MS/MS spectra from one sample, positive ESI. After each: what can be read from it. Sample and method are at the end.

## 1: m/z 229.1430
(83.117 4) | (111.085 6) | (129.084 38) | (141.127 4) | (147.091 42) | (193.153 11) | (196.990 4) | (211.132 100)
Ion formula probably C12H21O4+. This scan alone may not settle the call. Confidence 0.73. Eluted at 53 s.
Peak formulas, by exact mass: 141.127: C9H17O+ loss of C3H4O3 | 211.132: C12H19O3+ loss of H2O

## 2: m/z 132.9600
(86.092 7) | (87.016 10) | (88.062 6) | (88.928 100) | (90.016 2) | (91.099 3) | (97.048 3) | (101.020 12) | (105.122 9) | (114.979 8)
Reads as inorganic or metal-containing ion. This scan alone may not settle the call. Confidence 0.78. Eluted at 53 s.

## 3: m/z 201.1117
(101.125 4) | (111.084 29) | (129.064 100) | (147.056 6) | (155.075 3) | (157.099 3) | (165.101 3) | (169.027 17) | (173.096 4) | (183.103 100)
Ion formula probably C10H17O4+. This scan alone may not settle the call. Some main peaks are unassigned, so the spectrum may be mixed. Eluted at 53 s.

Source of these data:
Sample origin: Homo sapiens
Mass spectrometer: LTQ Orbitrap Velos (Thermo Scientific)
This injection: material: maternal plasma
Title: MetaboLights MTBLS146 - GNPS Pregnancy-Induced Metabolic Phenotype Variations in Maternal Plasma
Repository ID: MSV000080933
